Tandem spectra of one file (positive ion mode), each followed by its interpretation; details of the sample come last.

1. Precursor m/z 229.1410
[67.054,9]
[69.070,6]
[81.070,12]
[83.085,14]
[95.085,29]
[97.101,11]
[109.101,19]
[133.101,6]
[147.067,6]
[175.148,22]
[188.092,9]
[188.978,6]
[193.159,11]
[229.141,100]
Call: Unassigned. Eluted at 11.4 min.

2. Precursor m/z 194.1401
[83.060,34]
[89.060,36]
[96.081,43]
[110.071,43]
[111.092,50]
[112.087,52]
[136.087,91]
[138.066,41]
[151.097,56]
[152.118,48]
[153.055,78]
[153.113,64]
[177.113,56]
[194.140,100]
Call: Best ion formula, uncertain: C9H16N5+. Eluted at 11.4 min.
Peak assignments: m/z 83.060 C4H7N2+; m/z 96.081 C6H10N+ (C3H6N4 lost); m/z 110.071 C5H8N3+ (C4H8N2 lost); m/z 111.092 C6H11N2+ (C3H5N3 lost); m/z 112.087 C5H10N3+ (C4H6N2 lost); m/z 136.087 C7H10N3+ (C2H6N2 lost); m/z 151.097 C7H11N4+ (C2H5N lost); m/z 152.118 C8H14N3+ (CH2N2 lost); m/z 153.113 C7H13N4+ (C2H3N lost); m/z 194.140 C9H16N5+ precursor

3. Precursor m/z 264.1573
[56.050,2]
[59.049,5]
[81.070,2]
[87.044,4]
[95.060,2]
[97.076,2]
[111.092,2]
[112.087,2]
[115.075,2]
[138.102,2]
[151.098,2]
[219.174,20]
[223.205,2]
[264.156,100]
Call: Small ions: 151.098 C7H11N4+, 115.075 C6H11O2+, 112.087 C5H10N3+, 111.092 C6H11N2+, 97.076 C5H9N2+, 87.044 C4H7O2+, 81.070 C6H9+, 59.049 C3H7O+, 56.050 C3H6N+. Eluted at 11.4 min.

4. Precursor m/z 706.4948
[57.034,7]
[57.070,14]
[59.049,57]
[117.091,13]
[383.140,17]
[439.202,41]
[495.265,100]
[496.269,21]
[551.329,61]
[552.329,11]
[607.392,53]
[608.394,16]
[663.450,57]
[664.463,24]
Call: Small ions: 117.091 C6H13O2+, 59.049 C3H7O+, 57.070 C4H9+, 57.034 C3H5O+. Eluted at 11.5 min.

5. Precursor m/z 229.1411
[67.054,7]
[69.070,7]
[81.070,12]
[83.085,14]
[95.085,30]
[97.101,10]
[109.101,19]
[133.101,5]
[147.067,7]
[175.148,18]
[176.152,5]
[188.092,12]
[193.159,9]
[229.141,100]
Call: No confident match or formula. Eluted at 11.5 min.

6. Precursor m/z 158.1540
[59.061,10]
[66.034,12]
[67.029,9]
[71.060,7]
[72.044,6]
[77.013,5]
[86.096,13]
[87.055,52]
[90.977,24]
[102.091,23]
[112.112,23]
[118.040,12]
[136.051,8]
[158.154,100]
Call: Ion C9H20NO+, likely [M+H]+ of C9H19NO; structure open. Eluted at 11.6 min.

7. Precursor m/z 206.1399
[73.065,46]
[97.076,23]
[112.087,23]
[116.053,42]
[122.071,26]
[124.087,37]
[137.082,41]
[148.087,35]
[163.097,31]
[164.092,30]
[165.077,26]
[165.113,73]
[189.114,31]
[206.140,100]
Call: Ion formula C10H16N5+; adduct and structure open. A better scan would help confirm this. Eluted at 11.6 min.
Peak assignments: m/z 97.076 C5H9N2+; m/z 112.087 C5H10N3+ (C5H6N2 lost); m/z 122.071 C6H8N3+ (C4H8N2 lost); m/z 124.087 C6H10N3+ (C4H6N2 lost); m/z 137.082 C6H9N4+ (C4H7N lost); m/z 148.087 C8H10N3+ (C2H6N2 lost); m/z 163.097 C8H11N4+ (C2H5N lost); m/z 164.092 C7H10N5+ (C3H6 lost); m/z 165.113 C8H13N4+ (C2H3N lost); m/z 189.114 C10H13N4+ (NH3 lost); m/z 206.140 C10H16N5+ precursor

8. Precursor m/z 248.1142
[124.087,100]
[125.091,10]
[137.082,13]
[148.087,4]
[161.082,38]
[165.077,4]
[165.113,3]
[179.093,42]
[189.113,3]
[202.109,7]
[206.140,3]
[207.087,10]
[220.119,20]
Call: Best ion formula, uncertain: C11H14N5O2+. Eluted at 11.6 min.
Peak assignments: m/z 124.087 C6H10N3+; m/z 137.082 C6H9N4+; m/z 148.087 C8H10N3+; m/z 161.082 C8H9N4+ (C3H5NO2 lost); m/z 165.077 C7H9N4O+ (C4H5NO lost); m/z 179.093 C8H11N4O+ (C3H3NO lost); m/z 202.109 C10H12N5+ (CH2O2 lost); m/z 207.087 C9H11N4O2+ (C2H3N lost); m/z 220.119 C10H14N5O+ (CO lost)

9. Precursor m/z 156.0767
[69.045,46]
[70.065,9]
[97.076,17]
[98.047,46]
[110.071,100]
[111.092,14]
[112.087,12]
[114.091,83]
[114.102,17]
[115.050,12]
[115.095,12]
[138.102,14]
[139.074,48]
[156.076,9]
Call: Tentatively histidine, NC(Cc1c[nH]cn1)C(=O)O (C6H9N3O2, [M+H]+). Eluted at 11.6 min.
Peak assignments: m/z 69.045 C3H5N2+ (C3H5NO2 lost); m/z 70.065 C4H8N+ (C2H2N2O2 lost); m/z 97.076 C5H9N2+ (CHNO2 lost); m/z 110.071 C5H8N3+ (CH2O2 lost); m/z 112.087 C5H10N3+ (CO2 lost); m/z 115.050 C4H7N2O2+ (C2H3N lost); m/z 139.074 C6H9N3O+•; m/z 156.076 C6H10N3O2+ precursor
Structure candidates for C6H9N3O2 [M+H]+, most likely first: histidine, NC(Cc1c[nH]cn1)C(=O)O, p=56%; something else, p=44%

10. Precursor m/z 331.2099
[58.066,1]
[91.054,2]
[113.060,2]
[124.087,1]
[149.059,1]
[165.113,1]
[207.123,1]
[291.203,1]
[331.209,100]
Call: Small ions: 165.113 C8H13N4+, 124.087 C6H10N3+, 113.060 C6H9O2+, 91.054 C7H7+. Commonly read as 91.054 (benzyl or tropylium), though other structures fit. Eluted at 11.6 min.

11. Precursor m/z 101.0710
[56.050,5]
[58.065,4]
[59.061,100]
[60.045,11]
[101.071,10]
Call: Ion C4H9N2O+, likely [M+H]+ of C4H8N2O; structure open. Eluted at 11.6 min.
Peak assignments: m/z 56.050 C3H6N+ (CH3NO lost); m/z 59.061 C2H7N2+ (C2H2O lost); m/z 60.045 C2H6NO+ (C2H3N lost); m/z 101.071 C4H9N2O+ precursor

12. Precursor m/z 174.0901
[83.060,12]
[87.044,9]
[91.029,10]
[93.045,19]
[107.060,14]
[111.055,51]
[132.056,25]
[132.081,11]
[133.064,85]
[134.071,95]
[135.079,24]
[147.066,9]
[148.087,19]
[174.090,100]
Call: Losses from the precursor: C2H2O to 132.081. Small ions: 147.066 C7H7N4+, 134.071 C7H8N3+, 132.081 C9H10N+, 132.056 C7H6N3+, 107.060 C6H7N2+. Eluted at 11.6 min.

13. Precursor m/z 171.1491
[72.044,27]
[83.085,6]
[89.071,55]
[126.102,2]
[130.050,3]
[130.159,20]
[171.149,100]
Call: Ion C9H19N2O+, likely [M+H]+ of C9H18N2O; structure open. Eluted at 11.7 min.
Peak assignments: m/z 72.044 C3H6NO+ (C6H13N lost); m/z 83.085 C6H11+ (C3H8N2O lost); m/z 89.071 C3H9N2O+ (C6H10 lost); m/z 171.149 C9H19N2O+ precursor
Structure candidates for C9H18N2O [M+H]+, most likely first: 3-Cyclohexyl-1,1-dimethylurea, CN(C)C(=O)NC1CCCCC1, p=25%; something else, p=75%

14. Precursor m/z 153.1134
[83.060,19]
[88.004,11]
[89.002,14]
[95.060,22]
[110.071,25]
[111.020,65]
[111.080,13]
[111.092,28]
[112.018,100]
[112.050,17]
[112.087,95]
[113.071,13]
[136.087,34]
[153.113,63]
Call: Ion formula C7H13N4+; adduct and structure open. Eluted at 11.7 min.
Peak assignments: m/z 83.060 C4H7N2+ (C3H6N2 lost); m/z 95.060 C5H7N2+ (C2H6N2 lost); m/z 110.071 C5H8N3+ (C2H5N lost); m/z 111.092 C6H11N2+ (CH2N2 lost); m/z 112.087 C5H10N3+ (C2H3N lost); m/z 136.087 C7H10N3+ (NH3 lost); m/z 153.113 C7H13N4+ precursor

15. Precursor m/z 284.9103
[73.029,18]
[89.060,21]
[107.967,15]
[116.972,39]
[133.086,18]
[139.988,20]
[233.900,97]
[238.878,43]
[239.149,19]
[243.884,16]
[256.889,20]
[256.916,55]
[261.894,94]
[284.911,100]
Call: Likely inorganic or metal-containing ion. Eluted at 11.7 min.

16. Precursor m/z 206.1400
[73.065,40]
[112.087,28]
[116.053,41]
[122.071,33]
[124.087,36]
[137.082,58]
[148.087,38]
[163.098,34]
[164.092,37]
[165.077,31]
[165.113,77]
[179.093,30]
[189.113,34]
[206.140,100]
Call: Best ion formula, uncertain: C10H16N5+. Eluted at 11.7 min.
Peak assignments: m/z 112.087 C5H10N3+ (C5H6N2 lost); m/z 122.071 C6H8N3+ (C4H8N2 lost); m/z 124.087 C6H10N3+ (C4H6N2 lost); m/z 137.082 C6H9N4+ (C4H7N lost); m/z 148.087 C8H10N3+ (C2H6N2 lost); m/z 163.098 C8H11N4+ (C2H5N lost); m/z 164.092 C7H10N5+ (C3H6 lost); m/z 165.113 C8H13N4+ (C2H3N lost); m/z 189.113 C10H13N4+ (NH3 lost); m/z 206.140 C10H16N5+ precursor

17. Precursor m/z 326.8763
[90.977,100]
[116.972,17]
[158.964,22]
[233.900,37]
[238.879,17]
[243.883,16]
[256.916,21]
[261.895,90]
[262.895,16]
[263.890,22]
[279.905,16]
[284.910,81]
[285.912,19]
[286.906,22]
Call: Likely inorganic or metal-containing ion. Eluted at 11.7 min.

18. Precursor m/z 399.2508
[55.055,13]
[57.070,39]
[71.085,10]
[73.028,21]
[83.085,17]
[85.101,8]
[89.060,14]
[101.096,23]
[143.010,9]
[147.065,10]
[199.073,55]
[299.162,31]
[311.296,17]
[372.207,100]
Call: [M+H]+ of C18H39O7P: Tri(butoxyethyl)phosphate, CCCCOCCOP(=O)(OCCOCCCC)OCCOCCCC. Class: Organic phosphoric acids and derivatives. Eluted at 11.8 min.
Peak assignments: m/z 55.055 C4H7+; m/z 57.070 C4H9+ (piece *CCCC); m/z 71.085 C5H11+; m/z 73.028 C3H5O2+; m/z 83.085 C6H11+; m/z 85.101 C6H13+; m/z 89.060 C4H9O2+; m/z 101.096 C6H13O+ (piece *CCOCCCC); m/z 143.010 C2H8O5P+; m/z 147.065 C6H11O4+; m/z 199.073 C6H16O5P+; m/z 299.162 C12H28O6P+ (piece *OP(=O)(OCCOCCCC)OCCOCCCC)
Structure candidates for C18H39O7P [M+H]+, most likely first: Tri(butoxyethyl)phosphate, CCCCOCCOP(=O)(OCCOCCCC)OCCOCCCC, p=94%; something else, p=6%

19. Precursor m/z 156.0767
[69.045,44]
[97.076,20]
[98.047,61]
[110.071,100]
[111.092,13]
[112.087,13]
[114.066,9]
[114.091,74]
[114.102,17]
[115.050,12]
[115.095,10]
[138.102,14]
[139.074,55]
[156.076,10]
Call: Tentatively histidine, NC(Cc1c[nH]cn1)C(=O)O (C6H9N3O2, [M+H]+). Eluted at 11.8 min.
Peak assignments: m/z 69.045 C3H5N2+ (C3H5NO2 lost); m/z 97.076 C5H9N2+ (CHNO2 lost); m/z 110.071 C5H8N3+ (CH2O2 lost); m/z 112.087 C5H10N3+ (CO2 lost); m/z 114.066 C4H8N3O+ (C2H2O lost); m/z 115.050 C4H7N2O2+ (C2H3N lost); m/z 139.074 C6H9N3O+•; m/z 156.076 C6H10N3O2+ precursor
Structure candidates for C6H9N3O2 [M+H]+, most likely first: histidine, NC(Cc1c[nH]cn1)C(=O)O, p=56%; something else, p=44%

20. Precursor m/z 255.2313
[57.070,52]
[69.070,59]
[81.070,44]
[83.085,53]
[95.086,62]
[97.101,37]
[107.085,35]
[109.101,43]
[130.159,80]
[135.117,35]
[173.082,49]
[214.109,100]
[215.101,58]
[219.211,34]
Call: Ion C16H31O2+, likely [M+H]+ of C16H30O2; structure open. Eluted at 11.8 min.
Peak assignments: m/z 57.070 C4H9+; m/z 69.070 C5H9+; m/z 81.070 C6H9+; m/z 83.085 C6H11+; m/z 95.086 C7H11+; m/z 97.101 C7H13+; m/z 107.085 C8H11+; m/z 109.101 C8H13+; m/z 135.117 C10H15+; m/z 219.211 C16H27+ (2 H2O lost)

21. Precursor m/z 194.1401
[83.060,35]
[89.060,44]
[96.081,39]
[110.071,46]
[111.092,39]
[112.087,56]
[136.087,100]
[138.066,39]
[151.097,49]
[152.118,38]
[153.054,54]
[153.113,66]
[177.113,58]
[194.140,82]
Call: Best ion formula, uncertain: C9H16N5+. Eluted at 11.9 min.
Peak assignments: m/z 83.060 C4H7N2+; m/z 96.081 C6H10N+ (C3H6N4 lost); m/z 110.071 C5H8N3+ (C4H8N2 lost); m/z 111.092 C6H11N2+ (C3H5N3 lost); m/z 112.087 C5H10N3+ (C4H6N2 lost); m/z 136.087 C7H10N3+ (C2H6N2 lost); m/z 151.097 C7H11N4+ (C2H5N lost); m/z 152.118 C8H14N3+ (CH2N2 lost); m/z 153.113 C7H13N4+ (C2H3N lost); m/z 194.140 C9H16N5+ precursor

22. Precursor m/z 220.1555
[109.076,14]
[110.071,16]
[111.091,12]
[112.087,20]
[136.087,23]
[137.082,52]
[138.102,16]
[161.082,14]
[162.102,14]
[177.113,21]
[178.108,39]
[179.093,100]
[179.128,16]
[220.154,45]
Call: Best ion formula, uncertain: C11H18N5+. Eluted at 11.9 min.
Peak assignments: m/z 109.076 C6H9N2+; m/z 110.071 C5H8N3+; m/z 111.091 C6H11N2+; m/z 112.087 C5H10N3+; m/z 136.087 C7H10N3+ (C4H8N2 lost); m/z 137.082 C6H9N4+ (C5H9N lost); m/z 138.102 C7H12N3+ (C4H6N2 lost); m/z 161.082 C8H9N4+ (C3H9N lost); m/z 162.102 C9H12N3+ (C2H6N2 lost); m/z 178.108 C8H12N5+ (C3H6 lost); m/z 220.154 C11H18N5+ precursor

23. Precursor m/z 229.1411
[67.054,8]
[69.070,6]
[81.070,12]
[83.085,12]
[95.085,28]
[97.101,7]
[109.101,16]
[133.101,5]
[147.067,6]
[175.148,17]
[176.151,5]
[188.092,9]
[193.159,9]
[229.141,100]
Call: No confident match or formula. Eluted at 11.9 min.

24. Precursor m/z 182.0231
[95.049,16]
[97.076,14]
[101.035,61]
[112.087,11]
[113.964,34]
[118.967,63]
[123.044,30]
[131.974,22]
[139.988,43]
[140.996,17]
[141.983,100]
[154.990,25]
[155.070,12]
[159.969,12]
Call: Small ions: 101.035 C3H5N2O2+. Eluted at 11.9 min.

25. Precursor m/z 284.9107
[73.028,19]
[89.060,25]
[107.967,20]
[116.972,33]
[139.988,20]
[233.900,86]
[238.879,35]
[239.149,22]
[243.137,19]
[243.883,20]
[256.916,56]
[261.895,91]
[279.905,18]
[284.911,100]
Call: Likely inorganic or metal-containing ion. Eluted at 11.9 min.

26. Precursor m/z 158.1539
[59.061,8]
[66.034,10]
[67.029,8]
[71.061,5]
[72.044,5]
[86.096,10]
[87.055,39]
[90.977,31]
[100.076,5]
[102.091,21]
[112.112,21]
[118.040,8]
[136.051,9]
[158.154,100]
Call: Ion C9H20NO+, likely [M+H]+ of C9H19NO; structure open. Eluted at 11.9 min.

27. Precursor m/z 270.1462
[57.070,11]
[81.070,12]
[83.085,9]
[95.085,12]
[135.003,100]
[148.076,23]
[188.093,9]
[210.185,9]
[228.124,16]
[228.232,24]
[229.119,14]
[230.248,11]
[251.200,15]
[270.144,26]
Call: Small ions: 95.085 C7H11+, 83.085 C6H11+, 81.070 C6H9+, 57.070 C4H9+. Eluted at 12.0 min.

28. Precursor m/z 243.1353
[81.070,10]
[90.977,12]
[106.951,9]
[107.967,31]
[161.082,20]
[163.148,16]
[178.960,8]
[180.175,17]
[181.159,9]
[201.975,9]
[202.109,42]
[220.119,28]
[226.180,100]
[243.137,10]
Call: Ion formula C12H15N6+; adduct and structure open. This ion alone may not settle the call. Much of the strong signal is not assigned to this ion. Eluted at 12.0 min.

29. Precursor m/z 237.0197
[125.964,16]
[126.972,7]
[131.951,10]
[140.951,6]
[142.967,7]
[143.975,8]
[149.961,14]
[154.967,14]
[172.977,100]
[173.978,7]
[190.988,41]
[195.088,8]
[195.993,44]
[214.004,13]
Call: Likely inorganic or metal-containing ion. Eluted at 12.2 min.

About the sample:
Source given for the study: built environment
Mass spectrometer: Q Exactive
Surface location: building_door_handle
Method: C18 positive ESI Q Exactive Plus
Setting: research building
Material: metal surface swab
Extract: 50% ethanol
Study: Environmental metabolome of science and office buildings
